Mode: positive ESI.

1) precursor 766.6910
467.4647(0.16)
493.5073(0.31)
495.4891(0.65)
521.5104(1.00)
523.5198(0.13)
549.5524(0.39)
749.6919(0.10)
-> Ion formula C47H92NO6+; adduct and structure open. This scan alone may not settle the call. Elutes at 26.4 min.

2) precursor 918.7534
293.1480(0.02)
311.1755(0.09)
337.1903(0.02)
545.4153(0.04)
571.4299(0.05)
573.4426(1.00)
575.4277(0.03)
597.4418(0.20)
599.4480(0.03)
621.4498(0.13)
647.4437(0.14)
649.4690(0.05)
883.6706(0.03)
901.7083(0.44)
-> Best ion formula, uncertain: C59H100NO6+. Elutes at 26.3 min.

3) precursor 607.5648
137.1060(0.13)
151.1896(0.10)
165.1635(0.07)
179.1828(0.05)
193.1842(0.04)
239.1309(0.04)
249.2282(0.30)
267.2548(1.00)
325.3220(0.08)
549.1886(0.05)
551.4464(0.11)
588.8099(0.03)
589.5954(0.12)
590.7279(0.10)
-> Ion formula C39H75O4+; adduct and structure open. This scan alone may not settle the call. Elutes at 25.1 min.

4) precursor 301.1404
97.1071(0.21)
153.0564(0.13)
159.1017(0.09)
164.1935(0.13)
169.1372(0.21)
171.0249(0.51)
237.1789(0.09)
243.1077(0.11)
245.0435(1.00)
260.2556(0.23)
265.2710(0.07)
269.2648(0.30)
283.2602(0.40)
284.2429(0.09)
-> Best ion formula, uncertain: C16H22NaO4+. This scan alone may not settle the call. Elutes at 26.3 min.

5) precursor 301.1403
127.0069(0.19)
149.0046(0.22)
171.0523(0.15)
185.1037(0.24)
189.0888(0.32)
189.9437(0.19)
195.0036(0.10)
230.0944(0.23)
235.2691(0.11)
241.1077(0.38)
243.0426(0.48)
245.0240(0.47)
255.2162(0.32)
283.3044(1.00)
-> Best ion formula, uncertain: C16H22NaO4+. This scan alone may not settle the call. Elutes at 25.6 min.

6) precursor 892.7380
293.1556(0.03)
311.1898(0.10)
545.4198(0.03)
547.4251(1.00) = C33H57NO5+•
571.4247(0.08)
595.4266(0.03)
621.4717(0.20) = C40H63NO4+•
623.4978(0.03)
647.5303(0.03)
649.5726(0.02)
857.6785(0.03)
875.6631(0.31)
-> Best ion formula, uncertain: C57H98NO6+. Class: Glycerolipids. (p = 0.85). Elutes at 26.3 min.

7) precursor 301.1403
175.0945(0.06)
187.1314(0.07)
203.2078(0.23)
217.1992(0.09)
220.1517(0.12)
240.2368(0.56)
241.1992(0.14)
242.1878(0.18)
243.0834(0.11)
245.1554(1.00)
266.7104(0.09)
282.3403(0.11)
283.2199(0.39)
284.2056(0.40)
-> Best ion formula, uncertain: C16H22NaO4+. This scan alone may not settle the call. Elutes at 26.4 min.

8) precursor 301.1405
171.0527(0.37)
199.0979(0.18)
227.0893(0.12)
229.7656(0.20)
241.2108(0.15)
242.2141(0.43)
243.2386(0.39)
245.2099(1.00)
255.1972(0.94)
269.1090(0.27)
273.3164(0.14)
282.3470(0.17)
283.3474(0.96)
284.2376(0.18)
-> Best ion formula, uncertain: C16H22NaO4+. This scan alone may not settle the call. Elutes at 25.4 min.

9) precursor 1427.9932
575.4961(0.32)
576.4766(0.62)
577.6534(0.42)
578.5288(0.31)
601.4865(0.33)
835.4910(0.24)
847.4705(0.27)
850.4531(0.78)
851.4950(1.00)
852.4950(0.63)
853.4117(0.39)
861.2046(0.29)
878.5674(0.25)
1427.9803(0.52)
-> Best ion formula, uncertain: C79H145O17P2+. Much of the strong signal is not assigned to this ion. Elutes at 25.1 min.

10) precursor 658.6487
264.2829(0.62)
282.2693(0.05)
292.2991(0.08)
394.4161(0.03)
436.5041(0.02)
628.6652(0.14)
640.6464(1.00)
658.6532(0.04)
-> Ion formula C44H84NO2+; adduct and structure open. This scan alone may not settle the call. Elutes at 25.1 min.

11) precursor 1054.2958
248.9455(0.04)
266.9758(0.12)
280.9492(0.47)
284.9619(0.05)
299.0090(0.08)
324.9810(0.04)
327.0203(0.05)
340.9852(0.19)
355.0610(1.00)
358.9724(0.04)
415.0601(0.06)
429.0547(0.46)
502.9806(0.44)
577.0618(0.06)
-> Likely siloxane background ion. This scan alone may not settle the call. (p = 0.93). Elutes at 25.0 min.

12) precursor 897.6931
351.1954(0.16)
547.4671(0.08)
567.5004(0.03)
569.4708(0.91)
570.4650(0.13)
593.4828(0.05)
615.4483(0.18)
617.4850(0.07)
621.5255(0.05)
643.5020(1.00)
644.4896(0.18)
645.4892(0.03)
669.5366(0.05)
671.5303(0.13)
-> Ion formula C57H94NaO6+; adduct and structure open. This scan alone may not settle the call. Elutes at 26.2 min.

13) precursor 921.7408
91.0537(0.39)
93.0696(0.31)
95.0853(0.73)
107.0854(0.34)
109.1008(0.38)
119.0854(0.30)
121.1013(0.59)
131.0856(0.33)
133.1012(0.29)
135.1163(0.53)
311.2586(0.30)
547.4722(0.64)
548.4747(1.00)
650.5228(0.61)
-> Small ions: 135.1163 C10H15+, 133.1012 C10H13+, 131.0856 C10H11+, 121.1013 C9H13+, 119.0854 C9H11+, 109.1008 C8H13+, 107.0854 C8H11+, 95.0853 C7H11+, 93.0696 C7H9+, 91.0537 C7H7+. Often a marker: 91.0537 (benzyl or tropylium); isomers are possible. Elutes at 26.5 min.

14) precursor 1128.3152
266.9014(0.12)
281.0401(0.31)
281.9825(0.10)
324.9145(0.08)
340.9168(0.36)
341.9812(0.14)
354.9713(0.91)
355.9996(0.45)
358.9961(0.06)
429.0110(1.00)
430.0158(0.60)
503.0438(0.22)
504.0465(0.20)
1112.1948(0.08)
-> Likely siloxane background ion. This scan alone may not settle the call. (p = 0.93). Elutes at 25.4 min.

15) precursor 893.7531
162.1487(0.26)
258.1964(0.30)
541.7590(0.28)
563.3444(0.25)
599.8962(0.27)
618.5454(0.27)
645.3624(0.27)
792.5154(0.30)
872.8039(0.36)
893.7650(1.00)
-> Ion formula C53H101N2O8+; adduct and structure open. This ion alone may not settle the call. Elutes at 25.6 min.

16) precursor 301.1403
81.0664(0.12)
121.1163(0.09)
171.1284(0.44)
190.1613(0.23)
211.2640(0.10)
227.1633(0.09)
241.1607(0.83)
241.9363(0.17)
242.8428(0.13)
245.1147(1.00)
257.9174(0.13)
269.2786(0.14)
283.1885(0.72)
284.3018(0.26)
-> Best ion formula, uncertain: C16H22NaO4+. This scan alone may not settle the call. Elutes at 25.8 min.

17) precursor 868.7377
287.2101(0.05)
311.2441(0.05)
493.4446(0.04)
521.4822(0.13)
545.4866(0.05)
547.4940(1.00) = C32H67O6+
569.4698(0.05)
571.4780(0.07)
573.4865(0.17) = C37H65O4+
597.5139(0.35) = C39H67NO3+•
623.5038(0.07) = C41H67O4+
625.5770(0.07) = C39H77O5+
833.7022(0.09) = C55H93O5+
851.7336(0.99) = C55H97NO5+•
-> Best ion formula, uncertain: C55H98NO6+. (p = 0.77). Elutes at 26.4 min.

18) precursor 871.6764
351.2679(0.23) = C25H35O+
521.5062(0.11)
543.5023(1.00)
544.4877(0.08)
567.4900(0.08)
589.4830(0.06)
615.5096(0.15) = C41H68NaO2+
617.5281(0.64)
619.5352(0.08)
621.5697(0.08)
643.5437(0.85)
644.5329(0.07)
645.5770(0.13) = C40H78NaO4+
671.5518(0.11)
-> Ion formula C55H92NaO6+; adduct and structure open. Class: Glycerolipids. This scan alone may not settle the call. (p = 0.94). Elutes at 26.2 min.

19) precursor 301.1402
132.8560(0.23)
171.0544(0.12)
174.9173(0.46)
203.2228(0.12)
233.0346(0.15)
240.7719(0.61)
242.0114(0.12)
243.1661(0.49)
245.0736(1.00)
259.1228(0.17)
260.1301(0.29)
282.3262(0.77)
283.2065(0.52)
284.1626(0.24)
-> Best ion formula, uncertain: C16H22NaO4+. This scan alone may not settle the call. Elutes at 25.1 min.

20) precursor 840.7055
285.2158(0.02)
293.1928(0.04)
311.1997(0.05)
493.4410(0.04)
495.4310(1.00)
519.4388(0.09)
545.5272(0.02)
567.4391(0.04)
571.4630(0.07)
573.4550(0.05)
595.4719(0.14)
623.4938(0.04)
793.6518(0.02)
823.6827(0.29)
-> Ion formula C53H94NO6+; adduct and structure open. This scan alone may not settle the call. Elutes at 26.2 min.

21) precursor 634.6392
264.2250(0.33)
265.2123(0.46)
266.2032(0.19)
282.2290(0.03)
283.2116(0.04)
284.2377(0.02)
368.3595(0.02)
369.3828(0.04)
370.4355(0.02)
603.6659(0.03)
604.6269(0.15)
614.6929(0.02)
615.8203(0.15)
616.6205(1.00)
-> Ion formula C42H82NO2+; adduct and structure open. The selected precursor is its M+2 isotope peak. Elutes at 25.2 min.

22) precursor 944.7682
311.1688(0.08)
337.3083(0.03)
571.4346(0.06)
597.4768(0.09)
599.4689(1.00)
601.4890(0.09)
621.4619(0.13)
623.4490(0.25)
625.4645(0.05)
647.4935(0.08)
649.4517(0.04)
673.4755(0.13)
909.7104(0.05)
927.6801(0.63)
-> Best ion formula, uncertain: C61H102NO6+. Elutes at 26.4 min.

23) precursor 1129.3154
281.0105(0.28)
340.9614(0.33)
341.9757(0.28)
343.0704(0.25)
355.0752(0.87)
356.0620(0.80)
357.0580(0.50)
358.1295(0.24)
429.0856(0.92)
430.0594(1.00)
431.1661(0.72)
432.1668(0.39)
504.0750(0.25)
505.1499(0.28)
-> Likely siloxane background ion. This scan alone may not settle the call. (p = 0.93). Elutes at 25.4 min.

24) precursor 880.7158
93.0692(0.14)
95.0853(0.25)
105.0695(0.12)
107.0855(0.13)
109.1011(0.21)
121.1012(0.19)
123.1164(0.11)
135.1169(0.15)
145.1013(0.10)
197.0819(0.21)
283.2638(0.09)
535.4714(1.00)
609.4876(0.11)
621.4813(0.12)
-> Small ions: 145.1013 C11H13+, 135.1169 C10H15+, 123.1164 C9H15+, 121.1012 C9H13+, 109.1011 C8H13+, 107.0855 C8H11+, 105.0695 C8H9+, 95.0853 C7H11+, 93.0692 C7H9+. Elutes at 26.5 min.

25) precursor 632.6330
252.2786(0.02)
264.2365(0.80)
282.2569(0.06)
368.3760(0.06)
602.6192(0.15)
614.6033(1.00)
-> Best ion formula, uncertain: C42H82NO2+. This scan alone may not settle the call. Elutes at 25.3 min.

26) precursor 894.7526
311.2205(0.05) = C18H31O4+
339.2318(0.04)
521.4734(0.43) = C37H61O+
547.4883(0.12) = C39H63O+
573.4850(0.54) = C37H65O4+
575.4571(0.14) = C35H61NO5+•
595.4672(0.06)
597.4530(0.12) = C38H61O5+
599.5212(0.06) = C36H71O6+
623.4919(0.33) = C40H65NO4+•
649.5308(0.14)
651.5180(0.04)
859.7079(0.08)
877.7333(1.00)
-> Best ion formula, uncertain: C57H100NO6+. Class: Glycerolipids. (p = 0.89). Elutes at 26.5 min.

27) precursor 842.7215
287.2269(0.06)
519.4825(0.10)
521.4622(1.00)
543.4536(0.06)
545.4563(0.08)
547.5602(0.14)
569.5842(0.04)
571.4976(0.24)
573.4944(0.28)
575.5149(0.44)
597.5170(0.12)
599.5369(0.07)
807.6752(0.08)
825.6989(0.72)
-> Ion formula C53H96NO6+; adduct and structure open. Elutes at 26.4 min.

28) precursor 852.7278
95.0852(0.06) = C7H11+
101.0594(0.15) = C5H9O2+
109.1008(0.05) = C8H13+
111.0439(0.26) = C6H7O2+
129.0546(0.22) = C6H9O3+
184.0732(0.06)
185.0808(0.15) = C9H13O4+
239.2371(0.06) = C16H31O+
265.2525(0.10) = C18H33O+
441.3207(0.12) = C25H45O6+
467.3362(0.10) = C27H47O6+
553.4459(0.16) = C33H61O6+
577.5187(1.00) = C37H69O4+
579.4614(0.15) = C35H63O6+
-> Best ion formula, uncertain: C51H98NO8+. Elutes at 25.6 min.

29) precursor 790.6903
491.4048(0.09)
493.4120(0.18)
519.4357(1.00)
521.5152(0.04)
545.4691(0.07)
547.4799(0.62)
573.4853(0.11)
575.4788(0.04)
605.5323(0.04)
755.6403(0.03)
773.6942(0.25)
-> Ion formula C49H92NO6+; adduct and structure open. Elutes at 25.9 min.

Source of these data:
Source: Homo sapiens
Mass spectrometer: LTQ Orbitrap Velos
Treatment: Zika virus infection
Method: positive ion mode lipidomics, LC-MS/MS
Material: cultured cells (lipid extract)
Time: 24 h post infection
Strain: Huh7 cell line
Data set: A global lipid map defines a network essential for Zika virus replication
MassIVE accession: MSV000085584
